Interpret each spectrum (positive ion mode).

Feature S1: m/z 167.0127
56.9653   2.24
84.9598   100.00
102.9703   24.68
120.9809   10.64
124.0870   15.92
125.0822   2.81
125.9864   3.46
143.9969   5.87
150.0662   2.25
Likely calcium adduct ion: CaC5H7N2O2+. (p = 0.89). Retention 269 s.

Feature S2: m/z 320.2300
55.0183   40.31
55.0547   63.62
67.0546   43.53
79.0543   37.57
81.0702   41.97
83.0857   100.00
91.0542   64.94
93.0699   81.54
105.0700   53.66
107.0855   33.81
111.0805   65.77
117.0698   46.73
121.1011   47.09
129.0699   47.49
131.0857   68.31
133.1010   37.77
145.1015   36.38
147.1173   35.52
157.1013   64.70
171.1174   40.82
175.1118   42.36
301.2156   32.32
Tentatively Prostaglandin A1, CCCCCC(O)C=CC1C=CC(=O)C1CCCCCCC(=O)O (C20H32O4, [M+H-H2O]+). The selected precursor is its M+1 isotope peak. (p = 0.60). Retention 269 s.

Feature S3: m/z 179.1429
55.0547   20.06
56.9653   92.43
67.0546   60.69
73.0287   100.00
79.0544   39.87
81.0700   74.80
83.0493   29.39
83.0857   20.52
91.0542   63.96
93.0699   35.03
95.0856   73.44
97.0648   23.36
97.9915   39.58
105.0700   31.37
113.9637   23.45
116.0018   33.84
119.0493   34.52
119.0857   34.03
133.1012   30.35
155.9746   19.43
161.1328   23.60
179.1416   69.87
Neutral losses: H2O to 161.1328, C2H6O to 133.1012. Low-mass fragments fit 161.1328 C12H17+, 133.1012 C10H13+, 119.0857 C9H11+, 105.0700 C8H9+, 97.0648 C6H9O+, 95.0856 C7H11+, 93.0699 C7H9+, 91.0542 C7H7+, 83.0857 C6H11+, 83.0493 C5H7O+, 81.0700 C6H9+, 79.0544 C6H7+, 67.0546 C5H7+, 55.0547 C4H7+. No formula scored well. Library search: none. Retention 270 s.

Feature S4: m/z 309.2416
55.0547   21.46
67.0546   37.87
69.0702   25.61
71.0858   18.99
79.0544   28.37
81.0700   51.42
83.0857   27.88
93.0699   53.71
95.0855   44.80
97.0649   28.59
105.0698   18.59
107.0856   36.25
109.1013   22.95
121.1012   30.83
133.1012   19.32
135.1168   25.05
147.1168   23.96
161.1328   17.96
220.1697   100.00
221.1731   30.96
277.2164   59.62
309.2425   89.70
Composition C19H33O3+; not identified further. (p = 1.00). Retention 272 s.
Peak assignments: 55.0547 C4H7+; 67.0546 C5H7+; 69.0702 C5H9+; 71.0858 C5H11+; 79.0544 C6H7+; 81.0700 C6H9+; 83.0857 C6H11+; 93.0699 C7H9+; 95.0855 C7H11+; 97.0649 C6H9O+; 105.0698 C8H9+; 107.0856 C8H11+; 109.1013 C8H13+; 121.1012 C9H13+; 133.1012 C10H13+; 135.1168 C10H15+; 147.1168 C11H15+; 161.1328 C12H17+; 277.2164 C18H29O2+ (loss of CH4O); 309.2425 C19H33O3+ precursor

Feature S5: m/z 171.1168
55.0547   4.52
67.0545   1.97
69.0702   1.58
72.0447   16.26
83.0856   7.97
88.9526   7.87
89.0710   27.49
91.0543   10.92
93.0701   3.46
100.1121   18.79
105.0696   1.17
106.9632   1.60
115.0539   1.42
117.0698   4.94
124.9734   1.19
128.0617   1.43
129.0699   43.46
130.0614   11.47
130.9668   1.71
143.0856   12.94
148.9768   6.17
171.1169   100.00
Composition C13H15+; not identified further. Retention 272 s.

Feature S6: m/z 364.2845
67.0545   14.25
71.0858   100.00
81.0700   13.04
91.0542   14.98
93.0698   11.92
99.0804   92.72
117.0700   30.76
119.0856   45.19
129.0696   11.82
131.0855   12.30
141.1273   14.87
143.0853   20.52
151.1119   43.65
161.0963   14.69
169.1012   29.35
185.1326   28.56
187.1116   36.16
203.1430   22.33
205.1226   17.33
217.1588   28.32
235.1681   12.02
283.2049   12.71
Tentatively the lipid FA 20:5;O ethyl ester (C22H34O3, [M+NH4]+). (p = 0.66). Retention 272 s.
Peak assignments: 67.0545 C5H7+; 71.0858 C5H11+; 81.0700 C6H9+; 91.0542 C7H7+; 93.0698 C7H9+; 99.0804 C6H11O+; 117.0700 C9H9+; 119.0856 C9H11+; 129.0696 C10H9+; 131.0855 C10H11+; 141.1273 C9H17O+; 143.0853 C11H11+; 151.1119 C10H15O+; 161.0963 C11H13O+; 169.1012 C13H13+; 185.1326 C14H17+; 187.1116 C13H15O+; 203.1430 C14H19O+; 205.1226 C13H17O2+; 217.1588 C15H21O+; 283.2049 C20H27O+ (loss of C2H11NO2)

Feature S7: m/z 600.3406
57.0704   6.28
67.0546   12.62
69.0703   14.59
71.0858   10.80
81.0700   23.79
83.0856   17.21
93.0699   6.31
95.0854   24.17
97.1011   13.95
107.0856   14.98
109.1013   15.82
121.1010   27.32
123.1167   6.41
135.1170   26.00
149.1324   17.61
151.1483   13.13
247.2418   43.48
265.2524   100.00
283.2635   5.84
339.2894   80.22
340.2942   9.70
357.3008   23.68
Tentatively the lipid SQMG 18:1 (C27H50O11S, [M+NH4]+). (p = 0.57). Retention 272 s.
Peak assignments: 57.0704 C4H9+; 67.0546 C5H7+; 69.0703 C5H9+; 71.0858 C5H11+; 81.0700 C6H9+; 83.0856 C6H11+; 93.0699 C7H9+; 95.0854 C7H11+; 97.1011 C7H13+; 107.0856 C8H11+; 109.1013 C8H13+; 121.1010 C9H13+; 123.1167 C9H15+; 135.1170 C10H15+; 149.1324 C11H17+; 151.1483 C11H19+; 247.2418 C18H31+; 265.2524 C18H33O+; 283.2635 C18H35O2+; 339.2894 C21H39O3+; 357.3008 C21H41O4+

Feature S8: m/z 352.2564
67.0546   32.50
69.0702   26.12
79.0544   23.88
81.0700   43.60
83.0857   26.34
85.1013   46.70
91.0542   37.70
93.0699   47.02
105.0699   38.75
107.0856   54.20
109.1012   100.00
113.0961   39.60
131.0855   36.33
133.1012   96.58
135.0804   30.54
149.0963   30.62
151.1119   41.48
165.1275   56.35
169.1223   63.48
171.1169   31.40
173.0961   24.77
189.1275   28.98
Ion C21H35O4+, likely [M+H]+ of C21H34O4; structure open. The selected precursor is its M+1 isotope peak. (p = 0.80). Retention 273 s.

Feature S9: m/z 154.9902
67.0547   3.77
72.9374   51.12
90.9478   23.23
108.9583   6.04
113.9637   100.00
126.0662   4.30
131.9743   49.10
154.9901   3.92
Reads as inorganic or metal-containing ion. (p = 0.80). Retention 276 s.

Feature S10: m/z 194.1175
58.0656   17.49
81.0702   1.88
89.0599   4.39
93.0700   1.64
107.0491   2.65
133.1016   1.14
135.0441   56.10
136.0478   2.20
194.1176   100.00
Ion C11H16NO2+, likely [M]+ of C11H16NO2; structure open. (p = 0.87). Retention 276 s.
Peak assignments: 58.0656 C3H8N+; 107.0491 C7H7O+ (loss of C4H9NO); 135.0441 C8H7O2+ (loss of C3H9N); 194.1176 C11H16NO2+ precursor
Structure candidates for C11H16NO2 [M]+, most likely first: 57% (4-carboxyphenyl)methyl-trimethylazanium, C[N+](C)(C)Cc1ccc(C(=O)O)cc1; 6% (3-carboxyphenyl)methyl-trimethylazanium, C[N+](C)(C)Cc1cccc(C(=O)O)c1; 37% something else

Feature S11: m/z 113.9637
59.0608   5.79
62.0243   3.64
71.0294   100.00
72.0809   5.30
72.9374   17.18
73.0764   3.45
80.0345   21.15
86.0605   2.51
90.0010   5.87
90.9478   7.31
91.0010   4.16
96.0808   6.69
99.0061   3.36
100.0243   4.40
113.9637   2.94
No formula scored well. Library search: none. Retention 277 s.

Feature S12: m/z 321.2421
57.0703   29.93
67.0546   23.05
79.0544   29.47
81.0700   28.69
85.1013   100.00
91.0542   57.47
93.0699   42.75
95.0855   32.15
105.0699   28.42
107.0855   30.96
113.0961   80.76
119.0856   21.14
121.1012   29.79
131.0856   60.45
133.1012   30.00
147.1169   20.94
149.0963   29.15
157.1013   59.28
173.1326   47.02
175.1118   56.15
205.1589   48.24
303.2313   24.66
Composition C20H33O3+; not identified further. This scan alone may not settle the call. (p = 0.98). Retention 280 s.
Peak assignments: 57.0703 C4H9+; 67.0546 C5H7+; 79.0544 C6H7+; 81.0700 C6H9+; 85.1013 C6H13+; 91.0542 C7H7+; 93.0699 C7H9+; 95.0855 C7H11+; 105.0699 C8H9+; 107.0855 C8H11+; 113.0961 C7H13O+; 119.0856 C9H11+; 121.1012 C9H13+; 131.0856 C10H11+; 133.1012 C10H13+; 147.1169 C11H15+; 149.0963 C10H13O+; 157.1013 C12H13+; 173.1326 C13H17+; 175.1118 C12H15O+; 205.1589 C14H21O+; 303.2313 C20H31O2+ (loss of H2O)

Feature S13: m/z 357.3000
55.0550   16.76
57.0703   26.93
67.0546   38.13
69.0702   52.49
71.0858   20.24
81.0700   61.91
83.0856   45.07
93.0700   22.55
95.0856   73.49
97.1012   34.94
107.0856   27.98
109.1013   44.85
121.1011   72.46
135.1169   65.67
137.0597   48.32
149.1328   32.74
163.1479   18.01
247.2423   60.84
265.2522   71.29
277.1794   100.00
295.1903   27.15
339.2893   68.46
Composition C21H41O4+; not identified further. Likely class: Glycerolipids. (p = 1.00). Retention 281 s.
Peak assignments: 55.0550 C4H7+; 57.0703 C4H9+; 67.0546 C5H7+; 69.0702 C5H9+; 71.0858 C5H11+; 81.0700 C6H9+; 83.0856 C6H11+; 93.0700 C7H9+; 95.0856 C7H11+; 97.1012 C7H13+; 107.0856 C8H11+; 109.1013 C8H13+; 121.1011 C9H13+; 135.1169 C10H15+; 137.0597 C8H9O2+; 149.1328 C11H17+; 163.1479 C12H19+; 247.2423 C18H31+; 265.2522 C18H33O+ (loss of C3H8O3); 339.2893 C21H39O3+ (loss of H2O)

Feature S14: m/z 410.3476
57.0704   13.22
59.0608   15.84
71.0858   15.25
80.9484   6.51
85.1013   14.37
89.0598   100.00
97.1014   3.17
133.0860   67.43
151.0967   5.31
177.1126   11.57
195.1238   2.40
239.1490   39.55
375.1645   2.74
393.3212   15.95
Tentatively 2-[2-[2-[2-(2-undecoxyethoxy)ethoxy]ethoxy]ethoxy]ethanol, CCCCCCCCCCCOCCOCCOCCOCCOCCO or a related isomer (C21H44O6, [M+NH4]+). Likely class: Organooxygen compounds. (p = 0.64). Retention 281 s.
Peak assignments: 57.0704 C4H9+; 71.0858 C5H11+; 85.1013 C6H13+; 151.0967 C6H15O4+; 239.1490 C10H23O6+; 393.3212 C21H45O6+ (loss of NH3)
Structure candidates for C21H44O6 [M+NH4]+, most likely first: 64% 2-[2-[2-[2-(2-undecoxyethoxy)ethoxy]ethoxy]ethoxy]ethanol, CCCCCCCCCCCOCCOCCOCCOCCOCCO; 5% CC(C)CCCCCCCCOCCOCCOCCOCCOCCO; 31% something else

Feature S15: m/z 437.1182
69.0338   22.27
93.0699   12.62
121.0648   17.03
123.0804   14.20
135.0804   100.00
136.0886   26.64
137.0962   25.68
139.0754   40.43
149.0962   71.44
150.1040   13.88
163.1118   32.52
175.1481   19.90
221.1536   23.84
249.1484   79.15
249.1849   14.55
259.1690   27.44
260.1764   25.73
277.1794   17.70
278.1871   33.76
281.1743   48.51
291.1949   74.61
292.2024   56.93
Low-mass fragments fit 163.1118 C11H15O+, 149.0962 C10H13O+, 137.0962 C9H13O+, 121.0648 C8H9O+, 93.0699 C7H9+, 69.0338 C4H5O+. No formula scored well. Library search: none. Retention 284 s.

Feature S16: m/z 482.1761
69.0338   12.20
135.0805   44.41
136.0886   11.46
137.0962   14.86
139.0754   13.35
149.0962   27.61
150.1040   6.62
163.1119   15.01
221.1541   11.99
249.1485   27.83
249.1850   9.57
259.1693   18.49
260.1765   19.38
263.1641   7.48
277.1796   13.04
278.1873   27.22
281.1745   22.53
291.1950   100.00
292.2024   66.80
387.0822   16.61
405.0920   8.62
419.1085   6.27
Low-mass fragments fit 163.1119 C11H15O+, 149.0962 C10H13O+, 137.0962 C9H13O+, 135.0805 C9H11O+, 69.0338 C4H5O+. Formula candidates: C21H28N3O10+, score 0.17. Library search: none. Retention 284 s.

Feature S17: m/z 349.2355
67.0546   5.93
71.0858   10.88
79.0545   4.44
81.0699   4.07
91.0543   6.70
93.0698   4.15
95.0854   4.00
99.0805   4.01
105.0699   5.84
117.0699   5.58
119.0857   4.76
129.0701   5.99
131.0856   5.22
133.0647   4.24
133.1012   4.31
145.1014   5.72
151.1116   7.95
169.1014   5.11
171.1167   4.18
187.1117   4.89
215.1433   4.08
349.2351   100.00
Low-mass fragments fit 171.1167 C13H15+, 145.1014 C11H13+, 133.1012 C10H13+, 131.0856 C10H11+, 129.0701 C10H9+, 119.0857 C9H11+, 117.0699 C9H9+, 105.0699 C8H9+, 99.0805 C6H11O+, 95.0854 C7H11+, 93.0698 C7H9+, 91.0543 C7H7+, 81.0699 C6H9+, 79.0545 C6H7+, 71.0858 C5H11+, 67.0546 C5H7+. Formula candidates: C19H34NaO4+, score 0.09. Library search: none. Retention 285 s.

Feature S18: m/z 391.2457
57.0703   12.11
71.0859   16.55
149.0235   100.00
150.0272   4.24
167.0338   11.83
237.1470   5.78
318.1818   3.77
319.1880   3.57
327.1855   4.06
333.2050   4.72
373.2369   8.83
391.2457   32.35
Ion C21H36NaO5+, likely [M+Na]+ of C21H36O5; structure open. This scan alone may not settle the call. (p = 0.92). Retention 285 s.
Peak assignments: 57.0703 C4H9+; 71.0859 C5H11+; 149.0235 C8H5O3+; 167.0338 C8H7O4+; 237.1470 C12H22NaO3+; 373.2369 C21H34NaO4+ (loss of H2O); 391.2457 C21H36NaO5+ precursor

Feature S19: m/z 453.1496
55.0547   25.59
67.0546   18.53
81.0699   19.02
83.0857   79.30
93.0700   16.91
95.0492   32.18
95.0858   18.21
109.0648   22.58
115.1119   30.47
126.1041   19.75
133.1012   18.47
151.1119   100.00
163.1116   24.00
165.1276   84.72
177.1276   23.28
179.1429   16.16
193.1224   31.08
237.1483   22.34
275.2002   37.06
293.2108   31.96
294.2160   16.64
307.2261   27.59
Low-mass fragments fit 165.1276 C11H17O+, 151.1119 C10H15O+, 133.1012 C10H13+, 115.1119 C7H15O+, 109.0648 C7H9O+, 95.0858 C7H11+, 95.0492 C6H7O+, 93.0700 C7H9+, 83.0857 C6H11+, 81.0699 C6H9+, 67.0546 C5H7+, 55.0547 C4H7+. No formula scored well. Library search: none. Retention 286 s.

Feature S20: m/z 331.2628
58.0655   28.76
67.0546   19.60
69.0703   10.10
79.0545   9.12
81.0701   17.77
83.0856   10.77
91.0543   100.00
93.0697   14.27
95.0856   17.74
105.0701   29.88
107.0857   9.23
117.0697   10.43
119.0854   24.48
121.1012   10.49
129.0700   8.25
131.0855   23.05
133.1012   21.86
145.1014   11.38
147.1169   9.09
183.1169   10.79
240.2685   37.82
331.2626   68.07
Composition C22H35O2+; not identified further. Likely class: Fatty Acyls. (p = 0.99). Retention 286 s.
Peak assignments: 67.0546 C5H7+; 69.0703 C5H9+; 79.0545 C6H7+; 81.0701 C6H9+; 83.0856 C6H11+; 91.0543 C7H7+; 93.0697 C7H9+; 95.0856 C7H11+; 105.0701 C8H9+; 107.0857 C8H11+; 117.0697 C9H9+; 119.0854 C9H11+; 121.1012 C9H13+; 129.0700 C10H9+; 131.0855 C10H11+; 133.1012 C10H13+; 145.1014 C11H13+; 147.1169 C11H15+; 331.2626 C22H35O2+ precursor

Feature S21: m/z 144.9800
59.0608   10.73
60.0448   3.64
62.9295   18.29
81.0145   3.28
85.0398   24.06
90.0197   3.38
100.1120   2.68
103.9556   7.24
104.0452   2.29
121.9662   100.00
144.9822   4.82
No formula scored well. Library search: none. Retention 286 s.

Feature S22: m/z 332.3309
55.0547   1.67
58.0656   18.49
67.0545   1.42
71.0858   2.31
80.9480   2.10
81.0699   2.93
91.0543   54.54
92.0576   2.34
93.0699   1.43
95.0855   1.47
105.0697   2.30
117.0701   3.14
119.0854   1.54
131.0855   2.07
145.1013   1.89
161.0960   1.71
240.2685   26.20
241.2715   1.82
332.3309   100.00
[M]+ of C23H42N; probably Benzyl-dimethyl-tetradecylammonium, CCCCCCCCCCCCCC[N+](C)(C)Cc1ccccc1 or a near isomer. Likely class: Benzene and substituted derivatives. (p = 0.84). Retention 288 s.
Peak assignments: 58.0656 C3H8N+; 71.0858 C5H11+; 81.0699 C6H9+; 91.0543 C7H7+; 105.0697 C8H9+; 117.0701 C9H9+; 240.2685 C16H34N+ (loss of C7H8); 332.3309 C23H42N+ precursor
Structure candidates for C23H42N [M]+, most likely first: 84% Benzyl-dimethyl-tetradecylammonium, CCCCCCCCCCCCCC[N+](C)(C)Cc1ccccc1; 16% something else

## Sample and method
Source given for the study: environmental samples
MS platform: Q Exactive
Preparation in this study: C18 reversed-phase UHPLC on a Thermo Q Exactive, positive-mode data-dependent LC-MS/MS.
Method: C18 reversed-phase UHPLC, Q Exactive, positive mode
Data set: EMP 500 Metabolomics
Tags: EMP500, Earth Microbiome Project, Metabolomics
